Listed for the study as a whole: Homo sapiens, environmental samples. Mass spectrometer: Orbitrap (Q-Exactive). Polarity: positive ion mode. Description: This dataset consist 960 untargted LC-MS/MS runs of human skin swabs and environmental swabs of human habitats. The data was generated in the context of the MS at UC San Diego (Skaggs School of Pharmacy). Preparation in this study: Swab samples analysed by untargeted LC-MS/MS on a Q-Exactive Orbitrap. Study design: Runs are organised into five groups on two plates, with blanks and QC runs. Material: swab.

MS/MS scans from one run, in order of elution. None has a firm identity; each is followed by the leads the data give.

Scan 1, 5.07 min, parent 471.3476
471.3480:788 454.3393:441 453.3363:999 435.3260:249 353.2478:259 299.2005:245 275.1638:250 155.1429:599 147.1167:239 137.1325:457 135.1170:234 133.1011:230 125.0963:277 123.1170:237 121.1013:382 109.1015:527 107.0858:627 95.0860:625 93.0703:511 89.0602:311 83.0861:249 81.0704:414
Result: C30H47O4+; most likely C30H46O4 as [M+H]+. No structure assigned.
Peaks:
- 81.0704 C6H9+
- 83.0861 C6H11+
- 93.0703 C7H9+
- 95.0860 C7H11+
- 107.0858 C8H11+
- 109.1015 C8H13+
- 123.1170 C9H15+
- 133.1011 C10H13+
- 135.1170 C10H15+
- 137.1325 C10H17+
- 147.1167 C11H15+
- 155.1429 C10H19O+
- 275.1638 C17H23O3+
- 299.2005 C20H27O2+
- 353.2478 C24H33O2+
- 435.3260 C30H43O2+ (loss of 2 H2O)
- 453.3363 C30H45O3+ (loss of H2O)
- 471.3480 C30H47O4+ (precursor)

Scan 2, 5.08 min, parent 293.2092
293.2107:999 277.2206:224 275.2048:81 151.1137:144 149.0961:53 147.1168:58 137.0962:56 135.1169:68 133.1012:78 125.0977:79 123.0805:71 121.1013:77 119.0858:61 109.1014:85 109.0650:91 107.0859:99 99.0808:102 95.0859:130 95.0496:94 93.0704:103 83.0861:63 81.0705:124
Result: Ion formula C18H29O3+; adduct and structure open. Likely class: Fatty Acyls.
Peaks:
- 81.0705 C6H9+
- 83.0861 C6H11+
- 93.0704 C7H9+
- 95.0496 C6H7O+
- 95.0859 C7H11+
- 99.0808 C6H11O+
- 107.0859 C8H11+
- 109.0650 C7H9O+
- 109.1014 C8H13+
- 119.0858 C9H11+
- 133.1012 C10H13+
- 135.1169 C10H15+
- 137.0962 C9H13O+
- 147.1168 C11H15+
- 149.0961 C10H13O+
- 293.2107 C18H29O3+ (precursor)

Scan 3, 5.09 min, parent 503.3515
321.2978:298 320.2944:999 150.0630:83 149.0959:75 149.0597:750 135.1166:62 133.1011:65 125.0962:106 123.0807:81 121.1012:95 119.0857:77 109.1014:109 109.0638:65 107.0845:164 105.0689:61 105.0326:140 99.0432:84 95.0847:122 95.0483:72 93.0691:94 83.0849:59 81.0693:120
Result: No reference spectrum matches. No confident formula. Small ions: 135.1166 C10H15+, 133.1011 C10H13+, 119.0857 C9H11+, 109.1014 C8H13+.

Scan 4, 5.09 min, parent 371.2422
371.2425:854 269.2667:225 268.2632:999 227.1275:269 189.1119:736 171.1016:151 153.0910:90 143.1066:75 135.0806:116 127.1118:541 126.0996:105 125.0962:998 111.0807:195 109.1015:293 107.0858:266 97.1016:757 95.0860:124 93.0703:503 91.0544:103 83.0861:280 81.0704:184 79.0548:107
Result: C20H35O6+; most likely C20H34O6 as [M+H]+. No structure assigned.
Peaks:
- 79.0548 C6H7+
- 81.0704 C6H9+
- 83.0861 C6H11+
- 91.0544 C7H7+
- 93.0703 C7H9+
- 95.0860 C7H11+
- 97.1016 C7H13+
- 107.0858 C8H11+
- 109.1015 C8H13+
- 111.0807 C7H11O+
- 127.1118 C8H15O+
- 143.1066 C8H15O2+
- 153.0910 C9H13O2+
- 171.1016 C9H15O3+
- 189.1119 C9H17O4+
- 227.1275 C12H19O4+
- 371.2425 C20H35O6+ (precursor)

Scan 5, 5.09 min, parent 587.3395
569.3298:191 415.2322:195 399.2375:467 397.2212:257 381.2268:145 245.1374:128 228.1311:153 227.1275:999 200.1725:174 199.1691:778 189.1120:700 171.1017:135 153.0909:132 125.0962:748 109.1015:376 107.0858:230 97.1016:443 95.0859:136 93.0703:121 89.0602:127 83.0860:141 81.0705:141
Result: Tentative composition C30H51O11+.
Peaks:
- 81.0705 C6H9+
- 83.0860 C6H11+
- 89.0602 C4H9O2+
- 93.0703 C7H9+
- 95.0859 C7H11+
- 97.1016 C7H13+
- 107.0858 C8H11+
- 109.1015 C8H13+
- 153.0909 C9H13O2+
- 171.1017 C9H15O3+
- 189.1120 C9H17O4+
- 199.1691 C12H23O2+
- 227.1275 C12H19O4+
- 381.2268 C21H33O6+
- 397.2212 C21H33O7+
- 399.2375 C21H35O7+
- 415.2322 C21H35O8+

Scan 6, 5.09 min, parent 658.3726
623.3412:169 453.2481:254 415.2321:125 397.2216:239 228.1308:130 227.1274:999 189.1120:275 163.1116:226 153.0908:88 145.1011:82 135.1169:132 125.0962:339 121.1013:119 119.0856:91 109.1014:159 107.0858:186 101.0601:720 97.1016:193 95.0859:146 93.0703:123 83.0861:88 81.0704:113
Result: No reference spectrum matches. No confident formula. Small ions: 145.1011 C11H13+, 135.1169 C10H15+, 119.0856 C9H11+, 109.1014 C8H13+, 107.0858 C8H11+, 101.0601 C5H9O2+, 97.1016 C7H13+, 95.0859 C7H11+, 93.0703 C7H9+, 83.0861 C6H11+, 81.0704 C6H9+.

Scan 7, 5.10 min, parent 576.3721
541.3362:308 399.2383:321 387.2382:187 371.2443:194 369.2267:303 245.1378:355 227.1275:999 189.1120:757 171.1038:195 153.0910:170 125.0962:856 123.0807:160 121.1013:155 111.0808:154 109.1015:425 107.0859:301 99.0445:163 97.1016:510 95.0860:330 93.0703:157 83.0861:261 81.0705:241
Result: Tentative composition C29H54NO10+.
Peaks:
- 81.0705 C6H9+
- 83.0861 C6H11+
- 93.0703 C7H9+
- 95.0860 C7H11+
- 97.1016 C7H13+
- 99.0445 C5H7O2+
- 107.0859 C8H11+
- 109.1015 C8H13+
- 111.0808 C7H11O+
- 153.0910 C9H13O2+
- 171.1038 C12H13N+•
- 189.1120 C9H17O4+
- 227.1275 C12H19O4+
- 245.1378 C12H21O5+
- 369.2267 C20H33O6+
- 371.2443 C20H35O6+
- 387.2382 C20H35O7+
- 399.2383 C21H35O7+
- 541.3362 C29H49O9+ (loss of H2O + NH3)

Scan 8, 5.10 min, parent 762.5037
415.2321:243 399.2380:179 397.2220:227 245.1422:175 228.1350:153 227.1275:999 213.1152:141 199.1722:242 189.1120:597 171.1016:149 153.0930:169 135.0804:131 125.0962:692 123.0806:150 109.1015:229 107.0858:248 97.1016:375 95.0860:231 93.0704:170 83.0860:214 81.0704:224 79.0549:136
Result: C39H72NO13+; most likely C39H68O13 as [M+NH4]+. No structure assigned.
Peaks:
- 79.0549 C6H7+
- 81.0704 C6H9+
- 83.0860 C6H11+
- 93.0704 C7H9+
- 95.0860 C7H11+
- 97.1016 C7H13+
- 107.0858 C8H11+
- 109.1015 C8H13+
- 171.1016 C9H15O3+
- 189.1120 C9H17O4+
- 213.1152 C14H15NO+•
- 227.1275 C12H19O4+
- 245.1422 C15H19NO2+•
- 397.2220 C21H33O7+
- 399.2380 C21H35O7+
- 415.2321 C21H35O8+

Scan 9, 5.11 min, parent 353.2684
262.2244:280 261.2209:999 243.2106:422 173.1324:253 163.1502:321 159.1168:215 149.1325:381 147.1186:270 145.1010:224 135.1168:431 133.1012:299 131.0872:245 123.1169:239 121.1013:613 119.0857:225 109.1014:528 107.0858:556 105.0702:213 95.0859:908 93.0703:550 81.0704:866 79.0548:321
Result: Tentatively the lipid MG 18:3 (C21H36O4, [M+H]+).
Peaks:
- 79.0548 C6H7+
- 81.0704 C6H9+
- 93.0703 C7H9+
- 95.0859 C7H11+
- 105.0702 C8H9+
- 107.0858 C8H11+
- 109.1014 C8H13+
- 119.0857 C9H11+
- 123.1169 C9H15+
- 133.1012 C10H13+
- 135.1168 C10H15+
- 145.1010 C11H13+
- 149.1325 C11H17+
- 159.1168 C12H15+
- 173.1324 C13H17+
- 243.2106 C18H27+
- 261.2209 C18H29O+ (loss of C3H8O3)

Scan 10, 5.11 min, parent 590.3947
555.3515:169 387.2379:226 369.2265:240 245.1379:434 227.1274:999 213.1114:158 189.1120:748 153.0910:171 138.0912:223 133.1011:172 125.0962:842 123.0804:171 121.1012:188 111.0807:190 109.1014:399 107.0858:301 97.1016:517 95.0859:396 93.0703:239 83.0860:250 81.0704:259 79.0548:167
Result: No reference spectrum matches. Tentative formulas, best first: C36H52N3O4+ (score 0.20, explains 88%). Small ions: 138.0912 C8H12NO+, 133.1011 C10H13+, 111.0807 C7H11O+, 109.1014 C8H13+, 107.0858 C8H11+, 97.1016 C7H13+, 95.0859 C7H11+, 93.0703 C7H9+, 83.0860 C6H11+, 81.0704 C6H9+, 79.0548 C6H7+.

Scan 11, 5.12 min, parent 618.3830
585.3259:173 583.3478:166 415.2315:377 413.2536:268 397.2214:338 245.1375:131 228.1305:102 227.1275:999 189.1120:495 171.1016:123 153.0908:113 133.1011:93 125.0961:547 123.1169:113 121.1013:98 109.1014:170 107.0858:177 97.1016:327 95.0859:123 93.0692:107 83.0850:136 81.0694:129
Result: Tentative composition C31H56NO11+.
Peaks:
- 81.0694 C6H9+
- 83.0850 C6H11+
- 93.0692 C7H9+
- 95.0859 C7H11+
- 97.1016 C7H13+
- 107.0858 C8H11+
- 109.1014 C8H13+
- 123.1169 C9H15+
- 133.1011 C10H13+
- 153.0908 C9H13O2+
- 171.1016 C9H15O3+
- 189.1120 C9H17O4+
- 227.1275 C12H19O4+
- 397.2214 C21H33O7+
- 413.2536 C22H37O7+
- 583.3478 C31H51O10+ (loss of H2O + NH3)

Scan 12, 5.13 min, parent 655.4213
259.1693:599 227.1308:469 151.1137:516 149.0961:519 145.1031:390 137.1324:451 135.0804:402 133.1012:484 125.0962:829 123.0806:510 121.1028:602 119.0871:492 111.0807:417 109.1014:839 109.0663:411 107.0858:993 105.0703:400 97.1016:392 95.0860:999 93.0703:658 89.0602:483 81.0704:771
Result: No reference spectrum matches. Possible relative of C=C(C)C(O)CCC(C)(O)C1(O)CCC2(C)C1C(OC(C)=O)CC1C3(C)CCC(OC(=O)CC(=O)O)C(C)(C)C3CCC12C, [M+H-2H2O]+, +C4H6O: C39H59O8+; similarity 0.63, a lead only. No confident formula. Small ions: 149.0961 C10H13O+, 137.1324 C10H17+, 133.1012 C10H13+, 111.0807 C7H11O+, 109.1014 C8H13+, 107.0858 C8H11+, 105.0703 C8H9+, 97.1016 C7H13+, 95.0860 C7H11+, 93.0703 C7H9+, 89.0602 C4H9O2+, 81.0704 C6H9+.

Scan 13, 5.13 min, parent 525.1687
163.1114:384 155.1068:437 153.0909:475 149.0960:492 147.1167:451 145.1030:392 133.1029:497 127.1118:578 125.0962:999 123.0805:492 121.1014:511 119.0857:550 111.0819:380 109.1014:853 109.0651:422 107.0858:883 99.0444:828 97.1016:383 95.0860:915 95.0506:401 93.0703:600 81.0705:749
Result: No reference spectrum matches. No confident formula. Small ions: 155.1068 C9H15O2+, 149.0960 C10H13O+, 147.1167 C11H15+, 127.1118 C8H15O+, 119.0857 C9H11+, 109.1014 C8H13+, 109.0651 C7H9O+, 107.0858 C8H11+, 99.0444 C5H7O2+, 97.1016 C7H13+, 95.0860 C7H11+, 93.0703 C7H9+, 81.0705 C6H9+.

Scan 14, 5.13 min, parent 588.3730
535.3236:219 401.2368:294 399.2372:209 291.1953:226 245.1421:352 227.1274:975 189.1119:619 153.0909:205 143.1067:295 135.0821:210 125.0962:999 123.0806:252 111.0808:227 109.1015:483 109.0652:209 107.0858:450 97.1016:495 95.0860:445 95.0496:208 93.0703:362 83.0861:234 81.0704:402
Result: Tentative composition C30H54NO10+. This spectrum alone may not be enough to confirm it.
Peaks:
- 81.0704 C6H9+
- 83.0861 C6H11+
- 93.0703 C7H9+
- 95.0496 C6H7O+
- 95.0860 C7H11+
- 97.1016 C7H13+
- 107.0858 C8H11+
- 109.0652 C7H9O+
- 109.1015 C8H13+
- 111.0808 C7H11O+
- 143.1067 C8H15O2+
- 153.0909 C9H13O2+
- 189.1119 C9H17O4+
- 227.1274 C12H19O4+
- 245.1421 C15H19NO2+•
- 291.1953 C18H27O3+
- 399.2372 C21H35O7+

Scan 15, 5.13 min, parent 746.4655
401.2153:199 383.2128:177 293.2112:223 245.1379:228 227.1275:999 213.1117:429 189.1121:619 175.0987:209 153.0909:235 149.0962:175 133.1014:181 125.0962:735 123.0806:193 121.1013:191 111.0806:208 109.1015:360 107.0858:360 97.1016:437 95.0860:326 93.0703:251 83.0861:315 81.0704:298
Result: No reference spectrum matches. Tentative formulas, best first: C38H68NO13+ (score 0.14, explains 96%). Small ions: 149.0962 C10H13O+, 133.1014 C10H13+, 111.0806 C7H11O+, 109.1015 C8H13+, 107.0858 C8H11+, 97.1016 C7H13+, 95.0860 C7H11+, 93.0703 C7H9+, 83.0861 C6H11+, 81.0704 C6H9+.

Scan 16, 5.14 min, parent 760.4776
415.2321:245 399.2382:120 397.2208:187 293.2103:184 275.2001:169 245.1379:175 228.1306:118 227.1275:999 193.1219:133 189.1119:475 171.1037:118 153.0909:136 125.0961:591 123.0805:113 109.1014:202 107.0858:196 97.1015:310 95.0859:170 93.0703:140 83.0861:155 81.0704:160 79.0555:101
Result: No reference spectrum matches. No confident formula. Small ions: 109.1014 C8H13+, 107.0858 C8H11+, 97.1015 C7H13+, 95.0859 C7H11+, 93.0703 C7H9+, 83.0861 C6H11+, 81.0704 C6H9+.

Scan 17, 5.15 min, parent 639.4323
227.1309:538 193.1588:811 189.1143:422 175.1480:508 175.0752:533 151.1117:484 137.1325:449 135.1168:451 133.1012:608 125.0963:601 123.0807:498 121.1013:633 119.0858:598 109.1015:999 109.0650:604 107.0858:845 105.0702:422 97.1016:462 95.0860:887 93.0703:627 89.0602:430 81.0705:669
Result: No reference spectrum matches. Tentative formulas, best first: C33H59N4O8+ (score 0.53, explains 100%); C32H63O12+ (score 0.44, explains 95%). The first would be C33H58N4O8 as [M+H]+. Assuming C33H59N4O8+: main product ions: 193.1588 C13H21O+, 189.1143 C10H13N4+, 175.1480 C13H19+, 175.0752 C11H11O2+, 151.1117 C10H15O+, 137.1325 C10H17+, 135.1168 C10H15+, 133.1012 C10H13+, 119.0858 C9H11+, 109.1015 C8H13+, 109.0650 C7H9O+, 107.0858 C8H11+, 105.0702 C8H9+, 97.1016 C7H13+, 95.0860 C7H11+, 93.0703 C7H9+, 81.0705 C6H9+.

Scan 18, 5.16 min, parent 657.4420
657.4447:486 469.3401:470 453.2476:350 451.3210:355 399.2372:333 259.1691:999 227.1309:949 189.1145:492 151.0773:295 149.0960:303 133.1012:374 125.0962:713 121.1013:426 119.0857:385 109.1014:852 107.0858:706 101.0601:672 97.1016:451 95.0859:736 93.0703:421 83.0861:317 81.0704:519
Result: [M+H]+ of C32H64O13; best candidate, uncertain: CCCCCCCCCC(=O)OCCOCCOCCOCCOCCOCCOCCOCCOCCOCCOCCO. A better scan would help confirm this.
Possible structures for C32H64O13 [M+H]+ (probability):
- CCCCCCCCCC(=O)OCCOCCOCCOCCOCCOCCOCCOCCOCCOCCOCCO (0.65)
- none of these (0.35)
Peaks:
- 81.0704 C6H9+
- 83.0861 C6H11+
- 93.0703 C7H9+
- 95.0859 C7H11+
- 97.1016 C7H13+
- 101.0601 C5H9O2+
- 107.0858 C8H11+
- 109.1014 C8H13+
- 119.0857 C9H11+
- 133.1012 C10H13+
- 149.0960 C10H13O+
- 259.1691 C17H23O2+
- 657.4447 C32H65O13+ (precursor)

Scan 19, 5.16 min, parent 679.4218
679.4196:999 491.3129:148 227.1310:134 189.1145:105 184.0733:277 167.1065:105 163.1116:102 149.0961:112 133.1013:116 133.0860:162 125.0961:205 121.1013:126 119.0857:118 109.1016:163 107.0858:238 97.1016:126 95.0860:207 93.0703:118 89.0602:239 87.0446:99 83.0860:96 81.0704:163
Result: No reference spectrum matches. No confident formula. Small ions: 163.1116 C11H15O+, 149.0961 C10H13O+, 133.1013 C10H13+, 133.0860 C6H13O3+, 119.0857 C9H11+, 109.1016 C8H13+, 107.0858 C8H11+, 97.1016 C7H13+, 95.0860 C7H11+, 93.0703 C7H9+, 89.0602 C4H9O2+, 87.0446 C4H7O2+, 83.0860 C6H11+, 81.0704 C6H9+.

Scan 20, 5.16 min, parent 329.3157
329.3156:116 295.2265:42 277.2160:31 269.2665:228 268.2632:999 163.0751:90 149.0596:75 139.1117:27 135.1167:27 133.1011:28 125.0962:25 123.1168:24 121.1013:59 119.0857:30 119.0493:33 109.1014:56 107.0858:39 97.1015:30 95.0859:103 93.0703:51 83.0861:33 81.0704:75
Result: [M+H]+ of C19H40N2O2; a weak lead is N,N-dimethyl-3-(tetradecanoylamino)propan-1-amine oxide, CCCCCCCCCCCCCC(=O)NCCC[N+](C)(C)[O-] or something close to it. Likely class: Fatty Acyls.
Possible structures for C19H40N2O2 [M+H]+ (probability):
- N,N-dimethyl-3-(tetradecanoylamino)propan-1-amine oxide, CCCCCCCCCCCCCC(=O)NCCC[N+](C)(C)[O-] (0.68)
- none of these (0.32)
Peaks:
- 81.0704 C6H9+
- 93.0703 C7H9+
- 95.0859 C7H11+
- 109.1014 C8H13+
- 268.2632 C17H34NO+ (loss of C2H7NO)
- 329.3156 C19H41N2O2+ (precursor)

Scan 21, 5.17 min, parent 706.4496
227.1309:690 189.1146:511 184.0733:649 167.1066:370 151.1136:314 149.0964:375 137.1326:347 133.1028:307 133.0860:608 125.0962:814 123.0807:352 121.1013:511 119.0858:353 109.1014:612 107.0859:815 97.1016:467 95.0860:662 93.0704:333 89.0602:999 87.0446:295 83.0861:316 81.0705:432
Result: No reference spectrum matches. Tentative formulas, best first: C32H69NO13P+ (score 0.15, explains 96%). Small ions: 149.0964 C10H13O+, 137.1326 C10H17+, 133.0860 C6H13O3+, 119.0858 C9H11+, 109.1014 C8H13+, 107.0859 C8H11+, 97.1016 C7H13+, 95.0860 C7H11+, 93.0704 C7H9+, 89.0602 C4H9O2+, 87.0446 C4H7O2+, 83.0861 C6H11+, 81.0705 C6H9+.

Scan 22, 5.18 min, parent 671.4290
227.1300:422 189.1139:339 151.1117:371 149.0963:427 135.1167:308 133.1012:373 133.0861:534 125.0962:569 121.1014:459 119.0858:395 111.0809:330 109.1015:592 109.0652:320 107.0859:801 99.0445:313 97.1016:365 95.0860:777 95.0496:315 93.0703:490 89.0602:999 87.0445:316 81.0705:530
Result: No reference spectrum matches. No confident formula. Small ions: 151.1117 C10H15O+, 149.0963 C10H13O+, 135.1167 C10H15+, 133.1012 C10H13+, 133.0861 C6H13O3+, 119.0858 C9H11+, 111.0809 C7H11O+, 109.1015 C8H13+, 109.0652 C7H9O+, 107.0859 C8H11+, 99.0445 C5H7O2+, 97.1016 C7H13+, 95.0860 C7H11+, 95.0496 C6H7O+, 93.0703 C7H9+, 89.0602 C4H9O2+, 87.0445 C4H7O2+, 81.0705 C6H9+.
